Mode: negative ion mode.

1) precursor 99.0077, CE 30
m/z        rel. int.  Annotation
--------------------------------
55.0178    29         C3H3O- (loss of CO2)
59.0126    3
68.9971    2          C3HO2- (loss of CH2O)
71.0127    48         C3H3O2- (loss of CO)
82.9529    2
99.0077    100        C4H3O3- precursor
What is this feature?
Ion C4H3O3-, likely [M-H]- of C4H4O3; structure open. Retention 2.0 min.
Chance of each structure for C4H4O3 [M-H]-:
  Succinic anhydride, O=C1CCC(=O)O1 (0.28)
  3-acetyloxiran-2-one, CC(=O)C1OC1=O (0.03)
  other (0.69)

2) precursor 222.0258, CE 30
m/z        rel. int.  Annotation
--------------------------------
92.9827    100        C2H5S2- (loss of C5H7NO3)
Annotation?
[M-H]- of C7H13NO3S2; a weak lead is 2-acetamido-3-(methylsulfanylmethylsulfanyl)propanoic acid, CSCSCC(NC(C)=O)C(=O)O or something close to it. Retention 2.0 min.
Chance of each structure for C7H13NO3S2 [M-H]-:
  2-acetamido-3-(methylsulfanylmethylsulfanyl)propanoic acid, CSCSCC(NC(C)=O)C(=O)O (0.36)
  other (0.64)

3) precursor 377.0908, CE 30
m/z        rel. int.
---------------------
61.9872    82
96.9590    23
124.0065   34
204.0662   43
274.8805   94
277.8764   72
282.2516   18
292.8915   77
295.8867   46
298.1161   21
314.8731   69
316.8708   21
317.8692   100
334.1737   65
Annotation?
No confident match or formula. The spectrum may be mixed. Retention 2.0 min.

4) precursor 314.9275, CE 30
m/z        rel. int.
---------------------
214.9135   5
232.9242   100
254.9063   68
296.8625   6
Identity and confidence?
Reads as inorganic or metal-containing ion. Retention 2.0 min.

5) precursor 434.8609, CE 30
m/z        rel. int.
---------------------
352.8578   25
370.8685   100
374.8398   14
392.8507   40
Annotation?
Reads as inorganic or metal-containing ion. Retention 2.0 min.

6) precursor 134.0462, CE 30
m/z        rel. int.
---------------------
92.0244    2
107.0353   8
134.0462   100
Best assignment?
Reads as inorganic or metal-containing ion. This scan alone may not settle the call. Retention 2.0 min.

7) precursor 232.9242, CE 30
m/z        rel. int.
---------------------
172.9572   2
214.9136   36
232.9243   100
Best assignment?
Reads as inorganic or metal-containing ion. Retention 2.0 min.

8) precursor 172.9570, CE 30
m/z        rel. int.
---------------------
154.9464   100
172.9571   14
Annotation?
Mass differences fit H2O to 154.9464. Candidate ion formulas, none certain: C5H2ClN2OS- 0.25. Retention 2.0 min.

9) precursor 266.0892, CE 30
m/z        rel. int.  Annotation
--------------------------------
134.0462   100        C5H4N5- (loss of C5H8O4)
266.0895   21         C10H12N5O4- precursor
Annotation?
Likely Adenosine, Nc1ncnc2c1ncn2C1OC(CO)C(O)C1O or a close isomer (C10H13N5O4, [M-H]-). Retention 2.0 min.
Chance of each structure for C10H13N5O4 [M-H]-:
  Adenosine, Nc1ncnc2c1ncn2C1OC(CO)C(O)C1O (0.48)
  Nc1nncc2c1ncn2C1OC(CO)C(O)C1O (0.04)
  other (0.48)

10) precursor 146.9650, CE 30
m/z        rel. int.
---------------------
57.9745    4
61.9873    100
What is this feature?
Reads as inorganic or metal-containing ion. Retention 2.0 min.

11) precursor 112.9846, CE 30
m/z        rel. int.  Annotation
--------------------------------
68.9946    100        CF3- (loss of CO2)
112.9844   6          C2F3O2- precursor
Best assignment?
Tentatively Trifluoroacetic acid, O=C(O)C(F)(F)F (C2HF3O2, [M-H]-). Likely class: Carboxylic acids and derivatives. Retention 2.0 min.
Chance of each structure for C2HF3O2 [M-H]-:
  Trifluoroacetic acid, O=C(O)C(F)(F)F (0.65)
  other (0.35)

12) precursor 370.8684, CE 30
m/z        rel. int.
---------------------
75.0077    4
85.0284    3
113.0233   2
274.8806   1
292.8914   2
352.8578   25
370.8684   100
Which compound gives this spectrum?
Reads as inorganic or metal-containing ion. This scan alone may not settle the call. Retention 2.0 min.

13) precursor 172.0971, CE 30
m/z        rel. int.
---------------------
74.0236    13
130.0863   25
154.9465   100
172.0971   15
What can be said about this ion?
Ion C8H14NO3-, likely [M-H]- of C8H15NO3; structure open. Much of the strong signal is not assigned to this ion. Retention 2.0 min.

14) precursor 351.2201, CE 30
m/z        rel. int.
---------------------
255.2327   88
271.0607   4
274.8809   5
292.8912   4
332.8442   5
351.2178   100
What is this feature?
Ion formula probably C20H31O5-. This scan alone may not settle the call. Retention 2.1 min.

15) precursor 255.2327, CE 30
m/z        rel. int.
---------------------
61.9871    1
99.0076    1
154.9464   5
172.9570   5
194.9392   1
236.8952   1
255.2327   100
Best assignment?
Ion formula probably C16H31O2-. Retention 2.1 min.

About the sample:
Organism or sample type: Mus musculus
MS platform: Thermo Q Exactive HF-X Orbitrap
Material: Liver
Genotype: wild type
Method: HILIC negative mode
Treatment: fed (control)
Extract: acetonitrile/methanol/water 4/4/2
Sample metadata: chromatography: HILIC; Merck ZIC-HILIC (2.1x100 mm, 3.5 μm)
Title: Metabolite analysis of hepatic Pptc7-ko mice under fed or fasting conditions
